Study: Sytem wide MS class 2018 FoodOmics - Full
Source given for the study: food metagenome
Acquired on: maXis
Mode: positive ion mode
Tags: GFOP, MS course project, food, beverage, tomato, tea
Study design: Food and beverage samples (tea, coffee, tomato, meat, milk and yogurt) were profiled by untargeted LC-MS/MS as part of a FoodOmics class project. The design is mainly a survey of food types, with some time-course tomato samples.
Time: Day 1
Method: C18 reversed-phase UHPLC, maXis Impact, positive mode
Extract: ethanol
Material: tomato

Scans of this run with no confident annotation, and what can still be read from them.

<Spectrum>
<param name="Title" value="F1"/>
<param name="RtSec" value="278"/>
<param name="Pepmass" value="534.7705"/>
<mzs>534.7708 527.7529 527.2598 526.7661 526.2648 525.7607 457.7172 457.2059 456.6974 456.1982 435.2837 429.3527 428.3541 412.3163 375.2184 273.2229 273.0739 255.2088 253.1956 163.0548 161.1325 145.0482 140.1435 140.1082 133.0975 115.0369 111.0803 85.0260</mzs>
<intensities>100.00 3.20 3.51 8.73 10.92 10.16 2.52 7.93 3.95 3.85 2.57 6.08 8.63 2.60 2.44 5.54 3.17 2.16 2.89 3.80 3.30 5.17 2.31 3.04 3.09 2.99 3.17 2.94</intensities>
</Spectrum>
Low-mass fragments fit 161.1325 C12H17+, 140.1435 C9H18N+, 133.0975 C5H13N2O2+, 111.0803 C7H11O+. No formula scored well. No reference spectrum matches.

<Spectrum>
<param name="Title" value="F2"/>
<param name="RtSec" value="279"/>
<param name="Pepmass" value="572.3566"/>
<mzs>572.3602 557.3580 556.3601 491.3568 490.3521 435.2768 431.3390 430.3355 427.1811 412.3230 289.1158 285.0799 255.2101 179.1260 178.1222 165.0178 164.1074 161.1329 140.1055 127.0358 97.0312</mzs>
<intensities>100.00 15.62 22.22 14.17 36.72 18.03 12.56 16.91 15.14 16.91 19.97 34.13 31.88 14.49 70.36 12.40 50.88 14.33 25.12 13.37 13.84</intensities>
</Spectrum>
Low-mass fragments fit 164.1074 C10H14NO+, 161.1329 C12H17+. No formula scored well. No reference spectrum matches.

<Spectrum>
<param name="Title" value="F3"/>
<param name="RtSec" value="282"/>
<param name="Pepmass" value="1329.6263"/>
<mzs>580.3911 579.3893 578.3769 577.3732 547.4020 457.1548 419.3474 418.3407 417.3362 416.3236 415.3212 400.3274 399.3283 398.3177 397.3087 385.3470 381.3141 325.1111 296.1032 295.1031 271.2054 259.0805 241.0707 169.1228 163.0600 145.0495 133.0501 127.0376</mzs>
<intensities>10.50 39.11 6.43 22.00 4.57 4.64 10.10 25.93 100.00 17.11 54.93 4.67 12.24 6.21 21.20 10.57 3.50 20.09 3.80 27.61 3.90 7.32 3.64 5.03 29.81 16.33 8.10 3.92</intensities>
<ion>"" "" "" "" "" "C17H29O14+" "" "" "C27H45O3+" "" "C27H43O3+" "" "" "" "C27H41O2+" "C27H45O+" "" "" "" "C11H19O9+" "" "C11H15O7+" "" "C10H17O2+" "C6H11O5+" "C6H9O4+" "C5H9O4+" ""</ion>
</Spectrum>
Ion formula probably C61H101O31+.

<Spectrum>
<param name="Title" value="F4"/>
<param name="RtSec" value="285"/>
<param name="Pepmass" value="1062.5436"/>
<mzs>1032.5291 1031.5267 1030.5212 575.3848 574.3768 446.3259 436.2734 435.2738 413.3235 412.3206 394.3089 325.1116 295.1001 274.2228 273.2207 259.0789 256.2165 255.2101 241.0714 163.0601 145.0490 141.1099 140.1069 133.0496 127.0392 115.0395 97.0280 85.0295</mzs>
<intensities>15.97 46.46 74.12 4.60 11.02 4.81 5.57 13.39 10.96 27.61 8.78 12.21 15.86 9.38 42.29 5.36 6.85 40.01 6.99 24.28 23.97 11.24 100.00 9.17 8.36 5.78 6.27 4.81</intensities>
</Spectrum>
Low-mass fragments fit 163.0601 C6H11O5+, 140.1069 C8H14NO+, 133.0496 C5H9O4+, 127.0392 C6H7O3+, 115.0395 C5H7O3+, 97.0280 C5H5O2+. No formula scored well. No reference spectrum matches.

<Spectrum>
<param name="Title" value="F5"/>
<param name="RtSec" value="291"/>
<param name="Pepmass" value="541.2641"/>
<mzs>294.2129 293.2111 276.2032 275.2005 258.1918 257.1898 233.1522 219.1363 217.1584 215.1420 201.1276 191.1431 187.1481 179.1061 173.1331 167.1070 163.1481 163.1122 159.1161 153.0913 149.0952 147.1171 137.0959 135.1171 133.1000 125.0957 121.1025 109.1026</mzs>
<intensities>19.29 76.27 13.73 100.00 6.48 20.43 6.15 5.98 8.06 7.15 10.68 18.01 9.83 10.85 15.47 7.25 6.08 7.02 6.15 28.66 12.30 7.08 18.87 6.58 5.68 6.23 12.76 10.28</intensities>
<ion>"" "C18H29O3+" "" "C18H27O2+" "" "C18H25O+" "" "" "C15H21O+" "C15H19O+" "C14H17O+" "C13H19O+" "C14H19+" "C11H15O2+" "C13H17+" "C10H15O2+" "C12H19+" "C11H15O+" "C12H15+" "C9H13O2+" "C10H13O+" "C11H15+" "C9H13O+" "C10H15+" "" "C8H13O+" "" ""</ion>
</Spectrum>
Likely formula C27H40O11 ([M+H]+, ion C27H41O11+).

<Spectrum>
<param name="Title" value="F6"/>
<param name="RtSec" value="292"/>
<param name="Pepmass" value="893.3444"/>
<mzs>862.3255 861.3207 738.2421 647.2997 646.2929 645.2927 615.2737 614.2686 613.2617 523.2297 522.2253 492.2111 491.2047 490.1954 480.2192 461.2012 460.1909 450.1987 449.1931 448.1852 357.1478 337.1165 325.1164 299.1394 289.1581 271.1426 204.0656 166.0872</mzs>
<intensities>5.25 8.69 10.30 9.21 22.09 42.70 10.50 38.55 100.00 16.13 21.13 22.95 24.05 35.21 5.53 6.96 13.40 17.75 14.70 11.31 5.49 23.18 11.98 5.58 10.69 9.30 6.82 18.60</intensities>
<ion>"" "C43H49N4O15+ (CH4O lost)" "" "" "" "" "" "C31H40N3O10+" "" "C25H35N2O10+" "" "C27H30N3O6+" "" "C27H28N3O6+" "C19H34N3O11+" "" "" "" "C22H29N2O8+" "C25H26N3O5+" "C24H21O3+" "C16H19NO7+•" "C15H19NO7+•" "C17H19N2O3+" "C21H21O+" "" "C11H10NO3+" ""</ion>
</Spectrum>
Likely formula C44H52N4O16 ([M+H]+, ion C44H53N4O16+).
Candidates for C44H52N4O16 [M+H]+, with the chance of each: 0.15 C=CC1=C(C)C(Cc2[nH]c(C3c4[nH]c(Cc5[nH]c(C=O)c(C)c5CCOC5OC(COC(=O)CC(=O)O)C(O)C(O)C5O)c(C)c4C(=O)C3C(=O)OC)c(CCC(=O)O)c2C)NC1=O (in silico); 0.85 something else

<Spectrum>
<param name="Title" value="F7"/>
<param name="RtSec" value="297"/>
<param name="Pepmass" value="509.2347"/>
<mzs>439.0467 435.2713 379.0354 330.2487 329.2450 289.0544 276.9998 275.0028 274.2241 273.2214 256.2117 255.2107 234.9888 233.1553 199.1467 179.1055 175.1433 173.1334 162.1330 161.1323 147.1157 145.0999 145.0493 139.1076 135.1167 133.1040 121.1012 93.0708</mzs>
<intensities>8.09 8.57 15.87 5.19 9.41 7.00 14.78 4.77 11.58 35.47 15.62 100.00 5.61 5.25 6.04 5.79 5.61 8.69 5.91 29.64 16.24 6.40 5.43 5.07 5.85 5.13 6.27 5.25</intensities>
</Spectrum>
Low-mass fragments fit 161.1323 C12H17+, 145.0493 C6H9O4+, 135.1167 C10H15+, 121.1012 C9H13+. No formula scored well. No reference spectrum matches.

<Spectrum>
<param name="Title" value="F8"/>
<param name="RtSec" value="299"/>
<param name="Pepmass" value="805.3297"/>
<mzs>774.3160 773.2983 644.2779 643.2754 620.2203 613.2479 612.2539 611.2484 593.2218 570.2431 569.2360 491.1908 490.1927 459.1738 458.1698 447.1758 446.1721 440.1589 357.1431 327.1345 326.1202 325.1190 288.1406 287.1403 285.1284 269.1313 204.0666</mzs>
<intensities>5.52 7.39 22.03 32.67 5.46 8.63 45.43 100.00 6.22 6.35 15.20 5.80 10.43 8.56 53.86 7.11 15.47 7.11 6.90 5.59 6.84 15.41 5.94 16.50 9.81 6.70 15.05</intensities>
<ion>"" "" "" "C35H39N4O8+" "" "" "" "" "" "C29H36N3O9+" "" "" "C21H32NO12+" "" "C26H24N3O5+" "" "" "C26H22N3O4+" "C19H21N2O5+" "C18H19N2O4+" "" "C18H17N2O4+" "C8H22N3O8+" "" "C9H21N2O8+" "C21H17+" ""</ion>
</Spectrum>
[M+H]+ of C41H48N4O13; a weak lead is Ep-PxB-5, C=CC1=C(C)C(=Cc2[nH]c(C3c4[nH]c(Cc5[nH]c(C=O)c(C)c5CCOC5OC(CO)C(O)C(O)C5O)c(C)c4C(=O)C3C(=O)OC)c(CCC(=O)O)c2C)NC1=O or something close to it. Class: Tetrapyrroles and derivatives.
Candidates for C41H48N4O13 [M+H]+, with the chance of each: 0.57 Ep-PxB-5, C=CC1=C(C)C(=Cc2[nH]c(C3c4[nH]c(Cc5[nH]c(C=O)c(C)c5CCOC5OC(CO)C(O)C(O)C5O)c(C)c4C(=O)C3C(=O)OC)c(CCC(=O)O)c2C)NC1=O; 0.03 C=CC1=C(C)C(=Cc2[nH]c(C3c4[nH]c(Cc5[nH]c(C=O)c(C)c5CCO)c(C)c4C(=O)C3C(=O)OC)c(CCC(=O)OC3OC(CO)C(O)C(O)C3O)c2C)NC1=O (in silico); 0.40 something else

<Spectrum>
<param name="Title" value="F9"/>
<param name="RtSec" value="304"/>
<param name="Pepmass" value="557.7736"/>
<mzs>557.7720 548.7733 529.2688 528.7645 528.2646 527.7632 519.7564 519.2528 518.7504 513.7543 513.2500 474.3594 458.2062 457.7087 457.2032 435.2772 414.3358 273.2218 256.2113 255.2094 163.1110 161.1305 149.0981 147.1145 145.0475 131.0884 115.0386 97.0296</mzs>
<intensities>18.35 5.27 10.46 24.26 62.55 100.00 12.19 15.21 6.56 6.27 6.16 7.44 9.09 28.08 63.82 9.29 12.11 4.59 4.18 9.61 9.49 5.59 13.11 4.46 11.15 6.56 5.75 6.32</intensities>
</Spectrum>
Losses from the precursor: CH2O to 527.7632. Low-mass fragments fit 115.0386 C5H7O3+. No formula scored well. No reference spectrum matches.

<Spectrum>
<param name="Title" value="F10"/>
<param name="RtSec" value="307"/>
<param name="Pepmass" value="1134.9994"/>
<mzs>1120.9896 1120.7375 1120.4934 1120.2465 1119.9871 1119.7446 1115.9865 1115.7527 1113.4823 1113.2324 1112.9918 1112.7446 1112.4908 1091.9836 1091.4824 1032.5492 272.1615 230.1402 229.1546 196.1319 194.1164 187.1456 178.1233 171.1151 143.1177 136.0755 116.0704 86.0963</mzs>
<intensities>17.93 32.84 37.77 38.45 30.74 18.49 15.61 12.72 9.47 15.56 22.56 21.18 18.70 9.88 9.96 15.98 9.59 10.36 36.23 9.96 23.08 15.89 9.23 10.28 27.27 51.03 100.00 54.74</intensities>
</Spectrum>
Low-mass fragments fit 143.1177 C7H15N2O+, 136.0755 C8H10NO+, 116.0704 C5H10NO2+, 86.0963 C5H12N+. No formula scored well. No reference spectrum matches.

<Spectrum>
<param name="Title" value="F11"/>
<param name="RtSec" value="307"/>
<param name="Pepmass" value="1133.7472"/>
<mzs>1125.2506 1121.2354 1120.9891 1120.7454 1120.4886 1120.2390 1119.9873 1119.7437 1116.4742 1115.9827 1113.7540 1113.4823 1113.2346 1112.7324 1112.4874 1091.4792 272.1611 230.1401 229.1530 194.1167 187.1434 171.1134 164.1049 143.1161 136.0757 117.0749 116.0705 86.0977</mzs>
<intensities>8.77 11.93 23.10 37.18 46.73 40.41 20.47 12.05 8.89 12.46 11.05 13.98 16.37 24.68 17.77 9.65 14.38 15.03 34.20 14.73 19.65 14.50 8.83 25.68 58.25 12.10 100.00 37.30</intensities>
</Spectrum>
Low-mass fragments fit 136.0757 C8H10NO+, 116.0705 C5H10NO2+. No formula scored well. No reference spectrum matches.

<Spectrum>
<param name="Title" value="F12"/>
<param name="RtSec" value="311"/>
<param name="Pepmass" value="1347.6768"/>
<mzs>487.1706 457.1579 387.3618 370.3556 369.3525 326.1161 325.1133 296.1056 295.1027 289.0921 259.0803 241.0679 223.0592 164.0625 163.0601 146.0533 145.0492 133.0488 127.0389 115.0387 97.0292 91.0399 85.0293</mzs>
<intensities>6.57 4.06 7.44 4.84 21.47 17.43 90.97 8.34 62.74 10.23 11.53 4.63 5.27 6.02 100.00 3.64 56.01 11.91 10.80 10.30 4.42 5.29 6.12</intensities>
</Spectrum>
Low-mass fragments fit 163.0601 C6H11O5+, 127.0389 C6H7O3+, 115.0387 C5H7O3+. No formula scored well. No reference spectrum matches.

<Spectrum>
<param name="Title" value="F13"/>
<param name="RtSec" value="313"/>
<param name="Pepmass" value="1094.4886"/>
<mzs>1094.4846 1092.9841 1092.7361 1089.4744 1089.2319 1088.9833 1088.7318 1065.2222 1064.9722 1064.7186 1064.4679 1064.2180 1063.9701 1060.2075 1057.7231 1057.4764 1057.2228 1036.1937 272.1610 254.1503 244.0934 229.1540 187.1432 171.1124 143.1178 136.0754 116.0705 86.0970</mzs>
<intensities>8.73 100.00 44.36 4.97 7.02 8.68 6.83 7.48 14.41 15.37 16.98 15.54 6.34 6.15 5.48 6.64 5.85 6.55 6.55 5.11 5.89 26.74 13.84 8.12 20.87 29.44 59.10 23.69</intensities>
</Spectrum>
Low-mass fragments fit 171.1124 C8H15N2O2+, 143.1178 C7H15N2O+, 136.0754 C8H10NO+, 116.0705 C5H10NO2+, 86.0970 C5H12N+. No formula scored well. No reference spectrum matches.

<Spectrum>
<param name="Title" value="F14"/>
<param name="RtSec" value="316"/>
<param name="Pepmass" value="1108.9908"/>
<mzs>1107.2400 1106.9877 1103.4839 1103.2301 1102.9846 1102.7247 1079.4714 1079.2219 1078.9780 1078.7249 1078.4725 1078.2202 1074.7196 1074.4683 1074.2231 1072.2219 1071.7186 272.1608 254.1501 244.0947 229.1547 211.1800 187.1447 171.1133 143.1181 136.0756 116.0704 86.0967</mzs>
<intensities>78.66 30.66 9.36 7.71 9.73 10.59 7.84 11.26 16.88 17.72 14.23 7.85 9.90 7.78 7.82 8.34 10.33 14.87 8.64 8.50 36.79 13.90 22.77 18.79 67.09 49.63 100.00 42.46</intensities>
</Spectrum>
Losses from the precursor: CH2O to 1078.9780. Low-mass fragments fit 143.1181 C7H15N2O+, 136.0756 C8H10NO+, 116.0704 C5H10NO2+, 86.0967 C5H12N+. No formula scored well. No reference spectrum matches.

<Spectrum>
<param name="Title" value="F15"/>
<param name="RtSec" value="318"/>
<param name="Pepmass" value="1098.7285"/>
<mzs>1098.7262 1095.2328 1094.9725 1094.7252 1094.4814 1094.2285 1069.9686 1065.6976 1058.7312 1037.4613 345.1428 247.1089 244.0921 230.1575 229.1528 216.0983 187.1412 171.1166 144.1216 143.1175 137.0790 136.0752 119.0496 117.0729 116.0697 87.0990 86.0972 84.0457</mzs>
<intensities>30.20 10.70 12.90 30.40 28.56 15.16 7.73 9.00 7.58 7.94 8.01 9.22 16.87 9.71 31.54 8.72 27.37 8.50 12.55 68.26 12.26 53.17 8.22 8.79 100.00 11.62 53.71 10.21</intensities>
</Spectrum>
Low-mass fragments fit 171.1166 C13H15+, 143.1175 C7H15N2O+, 136.0752 C8H10NO+. No formula scored well. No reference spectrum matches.

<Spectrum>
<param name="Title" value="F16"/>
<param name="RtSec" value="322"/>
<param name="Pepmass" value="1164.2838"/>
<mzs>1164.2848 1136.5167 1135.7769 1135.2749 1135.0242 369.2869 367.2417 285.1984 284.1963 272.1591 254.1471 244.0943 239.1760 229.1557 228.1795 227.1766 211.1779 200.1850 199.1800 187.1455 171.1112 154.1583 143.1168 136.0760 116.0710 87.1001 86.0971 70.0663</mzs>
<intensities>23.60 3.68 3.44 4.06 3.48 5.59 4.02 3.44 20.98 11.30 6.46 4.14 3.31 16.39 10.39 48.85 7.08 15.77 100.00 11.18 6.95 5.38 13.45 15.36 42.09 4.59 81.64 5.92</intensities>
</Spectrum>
Low-mass fragments fit 154.1583 C10H20N+, 136.0760 C8H10NO+, 116.0710 C5H10NO2+. No formula scored well. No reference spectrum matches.

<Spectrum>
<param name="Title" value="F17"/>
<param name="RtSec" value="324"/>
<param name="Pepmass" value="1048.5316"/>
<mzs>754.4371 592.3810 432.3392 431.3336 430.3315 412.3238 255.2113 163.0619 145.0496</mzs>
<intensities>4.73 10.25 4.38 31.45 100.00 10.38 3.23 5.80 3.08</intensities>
<ion>"C39H64NO13+" "" "" "" "C27H44NO3+" "" "" "" ""</ion>
</Spectrum>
Ion formula probably C50H82NO22+.

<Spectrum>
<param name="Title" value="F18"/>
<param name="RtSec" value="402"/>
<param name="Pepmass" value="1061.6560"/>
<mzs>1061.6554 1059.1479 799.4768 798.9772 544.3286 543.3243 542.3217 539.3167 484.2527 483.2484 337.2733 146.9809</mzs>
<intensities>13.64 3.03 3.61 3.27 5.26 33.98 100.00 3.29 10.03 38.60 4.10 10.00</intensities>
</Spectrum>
Ion formula probably C52H100N2NaO14P2+. Some main peaks are unassigned, so the spectrum may be mixed.

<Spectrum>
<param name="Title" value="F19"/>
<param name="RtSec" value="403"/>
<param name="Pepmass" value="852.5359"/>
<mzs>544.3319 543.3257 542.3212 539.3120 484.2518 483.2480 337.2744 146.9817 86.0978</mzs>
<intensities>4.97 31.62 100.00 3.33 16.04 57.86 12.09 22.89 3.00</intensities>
<ion>"" "" "C26H50NNaO7P+" "" "" "C23H41NaO7P+" "C21H37O3+" "C2H5NaO4P+" ""</ion>
</Spectrum>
Ion formula probably C44H80NNaO11P+.
